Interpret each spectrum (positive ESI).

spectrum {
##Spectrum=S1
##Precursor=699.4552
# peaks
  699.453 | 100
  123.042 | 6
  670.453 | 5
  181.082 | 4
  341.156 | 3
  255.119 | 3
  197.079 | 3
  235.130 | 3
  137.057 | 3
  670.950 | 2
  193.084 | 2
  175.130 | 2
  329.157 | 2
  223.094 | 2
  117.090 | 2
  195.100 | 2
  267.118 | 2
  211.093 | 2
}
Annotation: Not annotated. Retention time: 511 s.

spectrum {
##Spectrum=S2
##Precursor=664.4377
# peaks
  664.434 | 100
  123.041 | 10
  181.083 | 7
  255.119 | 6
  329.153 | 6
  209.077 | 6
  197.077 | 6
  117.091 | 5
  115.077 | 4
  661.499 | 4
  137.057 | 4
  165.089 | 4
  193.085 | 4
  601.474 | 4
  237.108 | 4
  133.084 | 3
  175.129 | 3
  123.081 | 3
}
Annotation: Fragments with one fitting formula: 123.081 C8H11O+. Retention time: 539 s.

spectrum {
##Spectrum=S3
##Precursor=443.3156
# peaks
  151.075 | 100 <C9H11O2+>
  191.107 | 37 <C12H15O2+>
  205.122 | 25 <C13H17O2+>
  149.097 | 19 <C10H13O+>
  152.078 | 9
  177.090 | 8
  109.101 | 6 <C8H13+>
  165.090 | 4
  123.081 | 4 <C8H11O+>
  192.110 | 4
  206.127 | 3
  135.116 | 3
  237.185 | 3
  121.102 | 3
  189.090 | 3
  149.132 | 3
  95.086 | 3
  123.118 | 3
}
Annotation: Tentatively CC(=CCCC1(C)CCc2c(C)c(O)cc(C)c2O1)CCC=C(C)CCCC(C)C(=O)O or a related isomer (C28H42O4, [M+H]+). Class: Prenol lipids. Estimated probability 0.52. Retention time: 467 s.
Candidates for C28H42O4 [M+H]+, with the chance of each: CC(=CCCC1(C)CCc2c(C)c(O)cc(C)c2O1)CCC=C(C)CCCC(C)C(=O)O (0.08) | COc1cc(C)c2c(c1)CCC(C)(CCC=C(C)CCC=C(C)CCCC(C)C(=O)O)O2 (0.08) | CC(=CCCC1(C)CCc2cc(O)c(C)c(C)c2O1)CCC=C(C)CCCC(C)C(=O)O (in silico) (0.07) | COC(=O)C(C)CCCC(C)=CCCC(C)=CCCC1(C)CCc2cc(O)cc(C)c2O1 (0.04) | something else (0.73)

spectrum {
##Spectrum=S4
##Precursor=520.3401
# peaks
  184.073 | 100 <C5H15NO4P+>
  104.107 | 18 <C5H14NO+>
  146.982 | 18
  520.338 | 17 <precursor>
  313.278 | 11
  130.065 | 9
  185.080 | 8
  188.073 | 7
  459.250 | 7
  86.098 | 6 <C5H12N+>
  237.109 | 5
  197.078 | 5
  502.335 | 5
  395.164 | 5
  123.043 | 4
  266.104 | 4
  277.179 | 4
  337.269 | 4
}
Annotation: A weak lead: LPC 18:2, C26H50NO7P, [M+H]+. A better scan would help confirm this. Estimated probability 0.56. Retention time: 393 s.

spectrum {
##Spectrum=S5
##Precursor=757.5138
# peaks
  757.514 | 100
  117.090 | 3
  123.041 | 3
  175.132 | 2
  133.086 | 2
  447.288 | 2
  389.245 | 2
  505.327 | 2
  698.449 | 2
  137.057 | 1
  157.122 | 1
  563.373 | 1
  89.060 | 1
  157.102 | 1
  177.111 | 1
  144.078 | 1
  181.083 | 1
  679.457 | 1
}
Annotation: Fragments with one fitting formula: 157.102 C12H13+, 89.060 C4H9O2+. Retention time: 551 s.

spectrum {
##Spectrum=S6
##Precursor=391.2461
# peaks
  391.246 | 100 <precursor>
  165.056 | 14 <C9H9O3+>
  149.137 | 2
  123.044 | 2 <C7H7O2+>
  93.070 | 2 <C7H9+>
  123.081 | 2 <C8H11O+>
  119.083 | 2
  107.087 | 2
  121.103 | 2
  109.064 | 2 <C5H10NaO+>
  375.251 | 1
  166.056 | 1
  137.097 | 1 <C9H13O+>
  205.087 | 1 <C12H13O3+>
  134.942 | 1
  145.098 | 1
  309.212 | 1
  313.205 | 1
}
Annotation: Ion formula probably C21H36NaO5+. Estimated probability 0.79. Retention time: 381 s.

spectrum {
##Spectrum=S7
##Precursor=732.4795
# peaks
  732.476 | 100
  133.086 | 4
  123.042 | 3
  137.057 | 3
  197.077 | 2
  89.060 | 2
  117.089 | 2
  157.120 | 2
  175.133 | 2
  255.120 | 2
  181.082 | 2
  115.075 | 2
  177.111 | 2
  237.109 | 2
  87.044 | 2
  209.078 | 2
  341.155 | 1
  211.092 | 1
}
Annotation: Fragments with one fitting formula: 89.060 C4H9O2+, 87.044 C4H7O2+. Retention time: 554 s.

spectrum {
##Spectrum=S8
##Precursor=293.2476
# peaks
  95.086 | 100 <C7H11+>
  81.071 | 79 <C6H9+>
  67.055 | 41 <C5H7+>
  109.102 | 36 <C8H13+>
  107.086 | 24 <C8H11+>
  93.071 | 18
  79.055 | 18 <C6H7+>
  121.100 | 17
  123.117 | 14 <C9H15+>
  135.116 | 14
  91.057 | 14
  131.085 | 14 <C10H11+>
  123.082 | 13
  147.116 | 13
  145.102 | 12 <C11H13+>
  149.134 | 12 <C11H17+>
  117.070 | 11 <C9H9+>
  173.134 | 11
}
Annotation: Ion formula C19H33O2+; adduct and structure open. A better scan would help confirm this. Estimated probability 0.97. Retention time: 449 s.

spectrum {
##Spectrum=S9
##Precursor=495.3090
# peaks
  155.011 | 100 <C3H8O5P+>
  98.985 | 39 <H4O4P+>
  495.311 | 16 <precursor>
  229.049 | 13 <C6H14O7P+>
  95.086 | 9 <C7H11+>
  173.021 | 8 <C3H10O6P+>
  184.073 | 8
  137.058 | 6
  123.116 | 4
  123.045 | 4
  181.085 | 4
  121.101 | 4
  156.015 | 4
  209.078 | 3
  193.085 | 3
  123.081 | 3
  193.122 | 3
  151.074 | 3
}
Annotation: A weak lead: LPG O-18:2, C24H47O8P, [M+H]+. Estimated probability 0.57. Retention time: 425 s.

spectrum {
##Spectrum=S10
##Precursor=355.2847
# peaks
  95.086 | 100 <C7H11+>
  109.101 | 64 <C8H13+>
  263.237 | 56 <C18H31O+>
  81.070 | 53 <C6H9+>
  245.227 | 45 <C18H29+>
  123.117 | 38 <C9H15+>
  133.102 | 35 <C10H13+>
  161.133 | 34 <C12H17+>
  121.102 | 32 <C9H13+>
  107.086 | 30 <C8H11+>
  163.148 | 28 <C12H19+>
  147.118 | 27 <C11H15+>
  175.149 | 26 <C13H19+>
  135.117 | 25 <C10H15+>
  93.070 | 22 <C7H9+>
  149.133 | 22 <C11H17+>
  119.086 | 21 <C9H11+>
  137.133 | 20 <C10H17+>
}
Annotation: Ion C21H39O4+, likely [M+H]+ of C21H38O4; structure open. Estimated probability 0.95. Retention time: 456 s.

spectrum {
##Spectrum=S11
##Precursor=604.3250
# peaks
  214.048 | 100 <C10H9NNaO3+>
  604.324 | 73 <precursor>
  413.267 | 36 <C24H38NaO4+>
  215.051 | 14
  414.270 | 12
  355.264 | 4
  192.065 | 4 <C8H11NNaO3+>
  146.061 | 4
  431.279 | 3
  174.055 | 2
  356.264 | 2
  193.069 | 2
  216.053 | 2
  415.272 | 2
  357.273 | 1
  137.058 | 1
  432.282 | 1
  147.065 | 1
}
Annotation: Ion formula probably C34H47NNaO7+. Estimated probability 0.64. Retention time: 373 s.
Candidates for C34H47NO7 [M+Na]+, with the chance of each: CC(CCC(=O)O)C1CCC2C3C(O)CC4CC(OC(=O)CC5C(=O)Nc6ccccc65)CCC4(C)C3CC(O)C12C (in silico) (0.23) | something else (0.77)

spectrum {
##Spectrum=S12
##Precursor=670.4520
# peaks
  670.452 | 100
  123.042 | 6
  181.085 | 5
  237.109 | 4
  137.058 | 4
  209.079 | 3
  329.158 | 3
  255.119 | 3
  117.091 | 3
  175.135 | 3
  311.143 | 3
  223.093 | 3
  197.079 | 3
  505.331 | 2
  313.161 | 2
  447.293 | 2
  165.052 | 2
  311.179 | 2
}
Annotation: Not annotated. Retention time: 518 s.

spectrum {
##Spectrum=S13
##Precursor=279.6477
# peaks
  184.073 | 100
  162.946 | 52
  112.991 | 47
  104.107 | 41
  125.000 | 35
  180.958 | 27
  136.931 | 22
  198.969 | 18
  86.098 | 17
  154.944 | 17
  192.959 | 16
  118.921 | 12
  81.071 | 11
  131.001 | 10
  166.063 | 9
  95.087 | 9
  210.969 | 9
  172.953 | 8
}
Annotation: No confident match or formula. Retention time: 386 s.

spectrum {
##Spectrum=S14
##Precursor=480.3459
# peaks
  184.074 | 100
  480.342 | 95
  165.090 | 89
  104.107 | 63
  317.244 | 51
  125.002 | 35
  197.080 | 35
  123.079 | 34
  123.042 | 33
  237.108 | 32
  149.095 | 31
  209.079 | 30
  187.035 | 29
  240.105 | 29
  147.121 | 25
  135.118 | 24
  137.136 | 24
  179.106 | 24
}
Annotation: Fragments with one fitting formula: 135.118 C10H15+, 104.107 C5H14NO+. Retention time: 412 s.

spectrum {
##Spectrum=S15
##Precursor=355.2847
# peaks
  95.086 | 100 <C7H11+>
  263.237 | 88 <C18H31O+>
  109.102 | 84 <C8H13+>
  81.071 | 70 <C6H9+>
  245.227 | 56 <C18H29+>
  161.132 | 52
  133.102 | 43 <C10H13+>
  121.102 | 40 <C9H13+>
  147.117 | 38 <C11H15+>
  135.117 | 36 <C10H15+>
  123.117 | 35 <C9H15+>
  119.086 | 34 <C9H11+>
  93.071 | 32 <C7H9+>
  107.086 | 31 <C8H11+>
  175.149 | 29 <C13H19+>
  149.132 | 28
  163.148 | 27 <C12H19+>
  67.054 | 26 <C5H7+>
}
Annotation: Ion C21H39O4+, likely [M+H]+ of C21H38O4; structure open. Estimated probability 0.95. Retention time: 457 s.

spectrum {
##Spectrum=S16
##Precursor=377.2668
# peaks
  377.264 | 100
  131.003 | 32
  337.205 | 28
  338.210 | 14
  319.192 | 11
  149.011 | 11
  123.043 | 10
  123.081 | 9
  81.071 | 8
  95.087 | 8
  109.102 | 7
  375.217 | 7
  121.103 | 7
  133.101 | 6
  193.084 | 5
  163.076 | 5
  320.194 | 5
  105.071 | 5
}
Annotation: Fragments with one fitting formula: 133.101 C10H13+, 109.102 C8H13+, 105.071 C8H9+, 81.071 C6H9+. Retention time: 457 s.

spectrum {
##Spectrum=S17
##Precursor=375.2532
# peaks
  151.076 | 100 <C9H11O2+>
  191.106 | 30
  163.075 | 20 <C10H11O2+>
  123.044 | 18 <C7H7O2+>
  149.060 | 17 <C9H9O2+>
  177.093 | 13 <C11H13O2+>
  152.078 | 11
  205.121 | 11
  123.081 | 10 <C8H11O+>
  107.086 | 7 <C8H11+>
  175.146 | 7
  109.099 | 6
  163.109 | 5
  111.081 | 5 <C7H11O+>
  95.088 | 4
  123.117 | 4 <C9H15+>
  192.112 | 4
  137.059 | 4 <C8H9O2+>
}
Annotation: [M+H]+ of C23H34O4; best candidate, uncertain: CC(=CCCC1(C)CCc2cc(O)c(C)c(C)c2O1)CCCC(C)C(=O)O. Estimated probability 0.56. Retention time: 407 s.
Candidates for C23H34O4 [M+H]+, with the chance of each: CC(=CCCC1(C)CCc2cc(O)c(C)c(C)c2O1)CCCC(C)C(=O)O (0.56) | something else (0.44)

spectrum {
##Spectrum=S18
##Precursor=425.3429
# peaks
  149.096 | 100 <C10H13O+>
  189.127 | 38 <C13H17O+>
  85.029 | 23 <C4H5O2+>
  203.144 | 13 <C14H19O+>
  425.346 | 12 <precursor>
  201.128 | 9 <C14H17O+>
  175.112 | 9 <C12H15O+>
  150.100 | 8
  95.086 | 7 <C7H11+>
  144.102 | 7
  133.103 | 6
  174.104 | 5
  423.232 | 5
  145.102 | 5 <C11H13+>
  147.117 | 5 <C11H15+>
  135.117 | 5 <C10H15+>
  91.054 | 4 <C7H7+>
  123.041 | 4
}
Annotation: Tentatively alpha-Tocotrienol, CC(C)=CCCC(C)=CCCC(C)=CCCC1(C)CCc2c(C)c(O)c(C)c(C)c2O1 or a related isomer (C29H44O2, [M+H]+). Estimated probability 0.51. Retention time: 397 s.
Candidates for C29H44O2 [M+H]+, with the chance of each: alpha-Tocotrienol, CC(C)=CCCC(C)=CCCC(C)=CCCC1(C)CCc2c(C)c(O)c(C)c(C)c2O1 (0.42) | CC(=CCCC(C)=CCCC(C)=CCCC1(C)CCc2c(C)cc(C)c(C)c2O1)CO (in silico) (0.10) | something else (0.48)

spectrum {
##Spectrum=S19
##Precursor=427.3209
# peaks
  151.075 | 100 <C9H11O2+>
  191.108 | 21 <C12H15O2+>
  165.092 | 18 <C10H13O2+>
  205.121 | 15
  152.079 | 11
  177.092 | 9 <C11H13O2+>
  123.081 | 9 <C8H11O+>
  147.117 | 7 <C11H15+>
  135.119 | 7
  123.116 | 6 <C9H15+>
  95.086 | 6 <C7H11+>
  109.102 | 5 <C8H13+>
  137.096 | 4 <C9H13O+>
  81.070 | 4 <C6H9+>
  119.085 | 4
  137.058 | 4
  339.219 | 4
  123.042 | 4
}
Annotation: Ion formula probably C28H43O3+. Estimated probability 0.82. Retention time: 431 s.
Candidates for C28H42O3 [M+H]+, with the chance of each: 13'-Hydroxy-gamma-tocotrienol, CC(=CCCC(C)=CCCC(C)=CCCC1(C)CCc2cc(O)c(C)c(C)c2O1)CO (0.29) | something else (0.71)

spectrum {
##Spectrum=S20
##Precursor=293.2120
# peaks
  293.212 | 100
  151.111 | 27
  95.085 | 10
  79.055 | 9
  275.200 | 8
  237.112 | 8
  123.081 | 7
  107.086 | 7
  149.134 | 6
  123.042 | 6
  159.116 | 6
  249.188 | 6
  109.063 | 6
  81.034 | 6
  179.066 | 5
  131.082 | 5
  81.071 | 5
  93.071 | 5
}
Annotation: Ion formula C18H29O3+; adduct and structure open. Retention time: 379 s.

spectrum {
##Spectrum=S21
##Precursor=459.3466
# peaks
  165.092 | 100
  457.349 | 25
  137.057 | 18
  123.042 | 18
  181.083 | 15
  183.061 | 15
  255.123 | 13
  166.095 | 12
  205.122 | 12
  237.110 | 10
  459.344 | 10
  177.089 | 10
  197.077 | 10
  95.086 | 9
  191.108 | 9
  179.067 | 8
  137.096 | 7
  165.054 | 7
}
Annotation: Ion formula probably C29H47O4+. Retention time: 482 s.

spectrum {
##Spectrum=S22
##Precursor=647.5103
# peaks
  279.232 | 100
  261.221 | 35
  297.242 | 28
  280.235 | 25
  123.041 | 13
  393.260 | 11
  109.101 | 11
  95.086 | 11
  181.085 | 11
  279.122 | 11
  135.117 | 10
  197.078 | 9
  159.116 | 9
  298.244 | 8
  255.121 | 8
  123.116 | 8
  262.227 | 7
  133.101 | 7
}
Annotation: Ion formula probably C36H71O9+. A better scan would help confirm this. Retention time: 375 s.

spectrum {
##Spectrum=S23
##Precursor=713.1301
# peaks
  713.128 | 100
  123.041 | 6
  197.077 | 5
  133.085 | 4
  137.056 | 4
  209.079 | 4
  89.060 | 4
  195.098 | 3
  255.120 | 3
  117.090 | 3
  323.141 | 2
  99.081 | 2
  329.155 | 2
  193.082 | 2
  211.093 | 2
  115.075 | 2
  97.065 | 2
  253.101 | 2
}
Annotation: Fragments with one fitting formula: 99.081 C6H11O+, 89.060 C4H9O2+. Retention time: 545 s.

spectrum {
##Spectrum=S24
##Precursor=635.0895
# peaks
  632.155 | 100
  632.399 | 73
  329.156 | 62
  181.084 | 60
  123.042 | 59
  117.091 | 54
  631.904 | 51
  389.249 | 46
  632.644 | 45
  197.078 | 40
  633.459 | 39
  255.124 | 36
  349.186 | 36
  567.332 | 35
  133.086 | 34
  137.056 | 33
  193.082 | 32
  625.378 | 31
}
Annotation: Fragments with one fitting formula: 133.086 C6H13O3+. Retention time: 544 s.

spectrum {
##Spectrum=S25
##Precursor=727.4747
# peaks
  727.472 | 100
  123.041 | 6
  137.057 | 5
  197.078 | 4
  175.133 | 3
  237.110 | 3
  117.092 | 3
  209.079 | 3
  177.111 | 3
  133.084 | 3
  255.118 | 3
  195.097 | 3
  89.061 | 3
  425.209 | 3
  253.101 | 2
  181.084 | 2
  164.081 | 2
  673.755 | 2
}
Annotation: Fragments with one fitting formula: 117.092 C6H13O2+, 89.061 C4H9O2+. Retention time: 544 s.

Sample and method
Species: Mus musculus
Mass spectrometer: maXis
Study design: Fecal metabolomics of mice to study how APE1 protects the digestive tract from DNA damage initiated by bacterial infection. Mouse groups (wild type, heterozygous, and other genotypes) were sampled at several weeks.
Preparation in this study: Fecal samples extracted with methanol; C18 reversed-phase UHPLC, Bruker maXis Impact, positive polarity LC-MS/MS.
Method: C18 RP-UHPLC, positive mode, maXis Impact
Extract: methanol
Material: feces
Dataset: SEED Mouse Fecal
Accession: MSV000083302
